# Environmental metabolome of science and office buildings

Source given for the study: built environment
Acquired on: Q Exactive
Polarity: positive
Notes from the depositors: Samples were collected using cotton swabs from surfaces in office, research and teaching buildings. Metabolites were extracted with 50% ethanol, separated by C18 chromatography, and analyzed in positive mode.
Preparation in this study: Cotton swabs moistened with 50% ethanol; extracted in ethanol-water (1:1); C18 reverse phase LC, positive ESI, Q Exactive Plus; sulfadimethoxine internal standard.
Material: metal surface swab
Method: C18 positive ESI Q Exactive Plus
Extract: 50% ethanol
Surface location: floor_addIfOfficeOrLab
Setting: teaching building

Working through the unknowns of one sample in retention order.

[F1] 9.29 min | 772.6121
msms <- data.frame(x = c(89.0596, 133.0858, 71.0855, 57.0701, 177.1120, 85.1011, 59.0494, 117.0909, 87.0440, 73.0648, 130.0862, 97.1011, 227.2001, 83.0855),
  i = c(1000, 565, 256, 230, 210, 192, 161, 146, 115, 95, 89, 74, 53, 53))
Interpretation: [M+NH4]+ of C40H82O12; a weak lead is CCCCCCCCCCCCCCCCCCOCCOCCOCCOCCOCCOCCOCCOCCOCCOCCOCCO or something close to it. Estimated probability 0.57.
Chance of each structure for C40H82O12 [M+NH4]+: CCCCCCCCCCCCCCCCCCOCCOCCOCCOCCOCCOCCOCCOCCOCCOCCOCCO (0.57) | not listed (0.43)

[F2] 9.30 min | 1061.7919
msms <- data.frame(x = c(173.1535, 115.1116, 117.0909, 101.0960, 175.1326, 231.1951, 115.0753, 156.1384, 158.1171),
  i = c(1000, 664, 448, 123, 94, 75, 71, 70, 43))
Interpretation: Fragments with one fitting formula: 173.1535 C10H21O2+, 117.0909 C6H13O2+, 115.1116 C7H15O+.

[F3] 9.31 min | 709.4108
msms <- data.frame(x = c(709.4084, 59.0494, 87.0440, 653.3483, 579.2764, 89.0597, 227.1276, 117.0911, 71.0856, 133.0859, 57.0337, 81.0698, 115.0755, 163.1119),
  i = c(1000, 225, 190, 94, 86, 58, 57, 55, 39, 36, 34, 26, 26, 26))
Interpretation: Mass differences fit C4H8 to 653.3483. Fragments with one fitting formula: 89.0597 C4H9O2+, 87.0440 C4H7O2+, 59.0494 C3H7O+. Formula candidates: C33H61N2O14+, score 0.40.

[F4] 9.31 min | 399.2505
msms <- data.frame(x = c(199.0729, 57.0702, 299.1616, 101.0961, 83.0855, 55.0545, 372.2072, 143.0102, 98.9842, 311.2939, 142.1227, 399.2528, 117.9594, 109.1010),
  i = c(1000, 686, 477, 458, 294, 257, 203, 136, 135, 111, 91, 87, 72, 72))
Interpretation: Assigned ions: 299.1616 C12H28O6P+, 199.0729 C6H16O5P+, 101.0961 C6H13O+, 83.0855 C6H11+, 57.0702 C4H9+, 55.0545 C4H7+. [M+H]+ of C18H39O7P, probably Tri(butoxyethyl)phosphate, CCCCOCCOP(=O)(OCCOCCCC)OCCOCCCC. Class: Organic phosphoric acids and derivatives. Estimated probability 0.78.
Chance of each structure for C18H39O7P [M+H]+: Tri(butoxyethyl)phosphate, CCCCOCCOP(=O)(OCCOCCCC)OCCOCCCC (0.78) | not listed (0.22)

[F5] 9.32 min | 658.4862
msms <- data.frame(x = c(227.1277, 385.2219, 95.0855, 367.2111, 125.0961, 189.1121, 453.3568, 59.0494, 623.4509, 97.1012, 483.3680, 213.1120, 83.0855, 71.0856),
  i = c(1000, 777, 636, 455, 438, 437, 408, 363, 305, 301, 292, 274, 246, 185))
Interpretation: Fragment formulas: 453.3568 C27H49O5+, 385.2219 C20H33O7+, 227.1277 C12H19O4+, 189.1121 C9H17O4+, 125.0961 C8H13O+, 95.0855 C7H11+. Tentative composition C36H68NO9+.

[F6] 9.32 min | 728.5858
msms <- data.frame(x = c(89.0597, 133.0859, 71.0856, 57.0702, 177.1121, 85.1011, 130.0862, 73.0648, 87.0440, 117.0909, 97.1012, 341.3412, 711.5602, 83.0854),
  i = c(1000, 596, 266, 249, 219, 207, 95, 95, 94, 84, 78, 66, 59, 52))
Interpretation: Fragment formulas: 85.1011 C6H13+, 73.0648 C4H9O+, 71.0856 C5H11+, 57.0702 C4H9+. [M+NH4]+ of C38H78O11; a weak lead is CCCCCCCCCCCCCCCCCCOCCOCCOCCOCCOCCOCCOCCOCCOCCOCCO or something close to it. Class: Organooxygen compounds. Estimated probability 0.68.
Chance of each structure for C38H78O11 [M+NH4]+: CCCCCCCCCCCCCCCCCCOCCOCCOCCOCCOCCOCCOCCOCCOCCOCCO (0.68) | not listed (0.32)

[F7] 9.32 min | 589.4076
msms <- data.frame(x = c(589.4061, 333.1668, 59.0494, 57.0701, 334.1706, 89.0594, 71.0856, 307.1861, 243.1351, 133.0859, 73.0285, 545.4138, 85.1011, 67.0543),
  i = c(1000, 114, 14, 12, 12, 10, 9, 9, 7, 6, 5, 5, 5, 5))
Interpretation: C33H58NaO7+; most likely C33H58O7 as [M+Na]+. No structure assigned. This ion alone may not settle the call. Estimated probability 0.71.

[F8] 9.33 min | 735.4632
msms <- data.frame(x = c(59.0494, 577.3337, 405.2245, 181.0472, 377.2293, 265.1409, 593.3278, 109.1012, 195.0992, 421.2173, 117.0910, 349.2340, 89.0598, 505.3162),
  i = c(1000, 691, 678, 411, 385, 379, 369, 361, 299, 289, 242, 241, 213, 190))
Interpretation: Fragments with one fitting formula: 117.0910 C6H13O2+, 109.1012 C8H13+, 59.0494 C3H7O+.

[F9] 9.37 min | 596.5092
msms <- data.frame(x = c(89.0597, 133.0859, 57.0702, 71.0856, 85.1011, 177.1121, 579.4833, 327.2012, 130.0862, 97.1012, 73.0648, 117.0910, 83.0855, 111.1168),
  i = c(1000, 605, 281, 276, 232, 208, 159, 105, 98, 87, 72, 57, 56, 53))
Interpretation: Mass differences fit NH3 to 579.4833. [M+NH4]+ of C32H66O8; a weak lead is CCCCCCCCCCCCCCCCCCOCCOCCOCCOCCOCCOCCOCCO or something close to it. Class: Organooxygen compounds. Estimated probability 0.51.
Chance of each structure for C32H66O8 [M+NH4]+: CCCCCCCCCCCCCCCCCCOCCOCCOCCOCCOCCOCCOCCO (0.51) | not listed (0.49)

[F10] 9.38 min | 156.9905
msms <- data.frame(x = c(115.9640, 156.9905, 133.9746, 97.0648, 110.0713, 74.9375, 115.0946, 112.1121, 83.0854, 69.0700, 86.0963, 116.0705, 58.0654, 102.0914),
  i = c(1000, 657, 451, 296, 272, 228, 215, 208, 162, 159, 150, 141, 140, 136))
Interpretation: Likely inorganic or metal-containing ion. This scan alone may not settle the call. Estimated probability 0.78.

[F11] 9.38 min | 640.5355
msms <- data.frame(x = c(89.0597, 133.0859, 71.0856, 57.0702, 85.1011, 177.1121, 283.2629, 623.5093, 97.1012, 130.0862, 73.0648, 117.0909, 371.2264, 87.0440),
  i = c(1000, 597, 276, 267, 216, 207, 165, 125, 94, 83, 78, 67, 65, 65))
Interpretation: Mass differences fit NH3 to 623.5093. Peaks explained: 85.1011 C6H13+, 71.0856 C5H11+, 57.0702 C4H9+. [M+NH4]+ of C34H70O9; a weak lead is CCCCCCCCCCCCCCCCCCOCCOCCOCCOCCOCCOCCOCCOCCO or something close to it. Estimated probability 0.60.
Chance of each structure for C34H70O9 [M+NH4]+: CCCCCCCCCCCCCCCCCCOCCOCCOCCOCCOCCOCCOCCOCCO (0.60) | not listed (0.40)

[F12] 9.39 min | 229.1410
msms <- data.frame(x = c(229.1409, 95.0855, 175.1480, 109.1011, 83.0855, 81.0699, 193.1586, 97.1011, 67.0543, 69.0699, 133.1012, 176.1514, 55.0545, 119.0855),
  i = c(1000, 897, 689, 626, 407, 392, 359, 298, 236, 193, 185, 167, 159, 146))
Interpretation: No confident match or formula.

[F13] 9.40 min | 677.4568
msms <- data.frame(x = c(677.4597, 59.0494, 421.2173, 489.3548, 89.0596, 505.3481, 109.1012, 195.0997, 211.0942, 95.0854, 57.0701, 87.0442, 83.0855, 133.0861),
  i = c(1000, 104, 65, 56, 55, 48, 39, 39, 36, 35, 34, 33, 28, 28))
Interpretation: Tentative composition C37H66NaO9+.

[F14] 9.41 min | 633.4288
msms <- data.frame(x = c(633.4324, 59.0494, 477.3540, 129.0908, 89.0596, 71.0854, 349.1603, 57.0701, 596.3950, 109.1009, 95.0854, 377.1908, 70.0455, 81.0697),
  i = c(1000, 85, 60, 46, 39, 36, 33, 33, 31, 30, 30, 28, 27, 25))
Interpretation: Fragments with one fitting formula: 129.0908 C7H13O2+, 89.0596 C4H9O2+, 59.0494 C3H7O+.

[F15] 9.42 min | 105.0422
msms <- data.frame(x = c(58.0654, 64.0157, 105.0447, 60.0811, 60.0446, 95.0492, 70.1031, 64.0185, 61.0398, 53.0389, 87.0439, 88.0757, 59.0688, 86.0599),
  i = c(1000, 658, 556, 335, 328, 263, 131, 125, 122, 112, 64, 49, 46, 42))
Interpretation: Fragments with one fitting formula: 60.0446 C2H6NO+, 53.0389 C4H5+.

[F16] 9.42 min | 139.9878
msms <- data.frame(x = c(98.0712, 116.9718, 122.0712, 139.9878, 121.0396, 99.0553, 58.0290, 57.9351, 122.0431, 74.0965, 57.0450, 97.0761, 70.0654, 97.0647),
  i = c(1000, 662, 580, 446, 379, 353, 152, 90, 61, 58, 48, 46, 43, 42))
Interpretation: No annotation.

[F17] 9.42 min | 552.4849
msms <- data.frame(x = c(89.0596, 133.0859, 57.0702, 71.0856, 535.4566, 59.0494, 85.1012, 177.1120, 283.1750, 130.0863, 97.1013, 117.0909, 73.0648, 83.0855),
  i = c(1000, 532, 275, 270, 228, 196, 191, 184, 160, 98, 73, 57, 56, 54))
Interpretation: [M+NH4]+ of C30H62O7; a weak lead is CCCCCCCCCCCCCCCCCCOCCOCCOCCOCCOCCOCCO or something close to it. Estimated probability 0.66.
Chance of each structure for C30H62O7 [M+NH4]+: CCCCCCCCCCCCCCCCCCOCCOCCOCCOCCOCCOCCO (0.66) | not listed (0.34)

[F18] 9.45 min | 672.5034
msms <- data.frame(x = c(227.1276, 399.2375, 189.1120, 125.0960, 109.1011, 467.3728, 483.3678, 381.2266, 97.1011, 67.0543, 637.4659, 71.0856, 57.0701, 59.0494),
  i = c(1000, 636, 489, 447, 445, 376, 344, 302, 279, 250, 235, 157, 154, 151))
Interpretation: Mass differences fit H2O + NH3 to 637.4659. Main product ions: 399.2375 C21H35O7+, 227.1276 C12H19O4+. Tentative composition C37H70NO9+.

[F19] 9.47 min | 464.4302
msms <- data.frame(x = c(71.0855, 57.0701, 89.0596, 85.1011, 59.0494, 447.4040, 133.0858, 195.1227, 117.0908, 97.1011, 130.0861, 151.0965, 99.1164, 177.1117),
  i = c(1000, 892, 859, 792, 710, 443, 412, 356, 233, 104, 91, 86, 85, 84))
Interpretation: Mass differences fit NH3 to 447.4040. Assigned ions: 85.1011 C6H13+, 71.0855 C5H11+, 57.0701 C4H9+. [M+NH4]+ of C26H54O5; a weak lead is 2-[2-[2-(2-octadecoxyethoxy)ethoxy]ethoxy]ethanol, CCCCCCCCCCCCCCCCCCOCCOCCOCCOCCO or something close to it. Estimated probability 0.52.
Chance of each structure for C26H54O5 [M+NH4]+: 2-[2-[2-(2-octadecoxyethoxy)ethoxy]ethoxy]ethanol, CCCCCCCCCCCCCCCCCCOCCOCCOCCOCCO (0.42) | not listed (0.58)

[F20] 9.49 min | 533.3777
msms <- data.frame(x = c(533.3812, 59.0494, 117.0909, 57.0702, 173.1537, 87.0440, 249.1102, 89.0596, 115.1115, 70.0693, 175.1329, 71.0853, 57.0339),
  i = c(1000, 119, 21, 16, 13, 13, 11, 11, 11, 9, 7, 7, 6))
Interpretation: Fragments with one fitting formula: 117.0909 C6H13O2+, 59.0494 C3H7O+, 57.0702 C4H9+. Formula candidates: C27H53N2O8+, score 0.10.

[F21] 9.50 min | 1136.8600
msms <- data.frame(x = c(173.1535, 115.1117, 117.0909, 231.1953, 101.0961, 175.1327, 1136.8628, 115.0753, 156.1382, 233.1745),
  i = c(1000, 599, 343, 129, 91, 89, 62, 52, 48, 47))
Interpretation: Fragments with one fitting formula: 173.1535 C10H21O2+, 117.0909 C6H13O2+, 115.1117 C7H15O+.

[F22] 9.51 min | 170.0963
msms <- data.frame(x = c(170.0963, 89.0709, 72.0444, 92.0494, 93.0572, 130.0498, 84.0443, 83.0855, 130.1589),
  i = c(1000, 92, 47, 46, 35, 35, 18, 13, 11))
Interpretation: Mass differences fit C6H6 to 92.0494. Ion formula C12H12N+; adduct and structure open. May be an in-source fragment.

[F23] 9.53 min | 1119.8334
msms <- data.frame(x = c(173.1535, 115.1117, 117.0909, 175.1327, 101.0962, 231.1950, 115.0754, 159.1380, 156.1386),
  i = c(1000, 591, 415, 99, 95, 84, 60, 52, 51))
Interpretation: Fragments with one fitting formula: 173.1535 C10H21O2+, 117.0909 C6H13O2+, 115.1117 C7H15O+.

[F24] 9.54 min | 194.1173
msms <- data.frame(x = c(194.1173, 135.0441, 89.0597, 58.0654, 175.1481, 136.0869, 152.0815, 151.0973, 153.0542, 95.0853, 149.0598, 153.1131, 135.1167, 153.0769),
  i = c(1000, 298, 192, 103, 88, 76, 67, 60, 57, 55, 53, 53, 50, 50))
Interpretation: Mass differences fit C2H7N to 149.0598, C3H9N to 135.0441. C11H16NO2+; most likely C11H15NO2 as [M+H]+. No structure assigned. Estimated probability 0.84.

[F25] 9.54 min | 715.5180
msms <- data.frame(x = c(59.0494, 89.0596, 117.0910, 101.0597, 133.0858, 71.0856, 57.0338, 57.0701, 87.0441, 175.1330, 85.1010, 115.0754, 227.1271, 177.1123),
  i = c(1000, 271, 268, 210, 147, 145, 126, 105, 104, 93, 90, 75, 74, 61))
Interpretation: Tentatively PPG (12), CC(O)COC(C)COC(C)COC(C)COC(C)COC(C)COC(C)COC(C)COC(C)COC(C)COC(C)COC(C)CO (C36H74O13, [M+H]+). Estimated probability 0.69.
Chance of each structure for C36H74O13 [M+H]+: PPG (12), CC(O)COC(C)COC(C)COC(C)COC(C)COC(C)COC(C)COC(C)COC(C)COC(C)COC(C)COC(C)CO (0.69) | not listed (0.31)

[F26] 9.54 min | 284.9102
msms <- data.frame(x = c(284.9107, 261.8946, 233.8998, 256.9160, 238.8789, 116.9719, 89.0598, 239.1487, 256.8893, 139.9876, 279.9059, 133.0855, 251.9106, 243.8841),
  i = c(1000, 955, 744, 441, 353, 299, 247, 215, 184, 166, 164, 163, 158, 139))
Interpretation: Likely inorganic or metal-containing ion. Estimated probability 0.80.

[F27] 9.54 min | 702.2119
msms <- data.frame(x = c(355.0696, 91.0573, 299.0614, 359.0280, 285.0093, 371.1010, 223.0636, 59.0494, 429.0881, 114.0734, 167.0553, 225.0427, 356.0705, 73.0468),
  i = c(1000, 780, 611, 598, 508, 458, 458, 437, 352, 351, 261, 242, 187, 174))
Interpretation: Likely siloxane background ion. Estimated probability 0.95.

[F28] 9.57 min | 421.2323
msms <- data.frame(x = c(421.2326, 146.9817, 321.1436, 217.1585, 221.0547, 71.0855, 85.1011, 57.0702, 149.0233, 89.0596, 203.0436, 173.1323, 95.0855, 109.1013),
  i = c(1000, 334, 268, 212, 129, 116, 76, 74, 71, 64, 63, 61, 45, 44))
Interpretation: [M+Na]+ of C18H39O7P, probably Tri(butoxyethyl)phosphate, CCCCOCCOP(=O)(OCCOCCCC)OCCOCCCC. Estimated probability 0.77.
Chance of each structure for C18H39O7P [M+Na]+: Tri(butoxyethyl)phosphate, CCCCOCCOP(=O)(OCCOCCCC)OCCOCCCC (0.77) | tris(6-hydroxyhexyl) phosphate, O=P(OCCCCCCO)(OCCCCCCO)OCCCCCCO (0.06) | tris[2-(2-methylpropoxy)ethyl] phosphate, CC(C)COCCOP(=O)(OCCOCC(C)C)OCCOCC(C)C (0.04) | not listed (0.13)

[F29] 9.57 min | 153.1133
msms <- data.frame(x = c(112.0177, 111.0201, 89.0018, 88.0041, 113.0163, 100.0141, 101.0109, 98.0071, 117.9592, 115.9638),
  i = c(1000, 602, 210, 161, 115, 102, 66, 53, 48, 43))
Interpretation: Ion formula C7H13N4+; adduct and structure open. This scan alone may not settle the call. Much of the strong signal is not assigned to this ion.
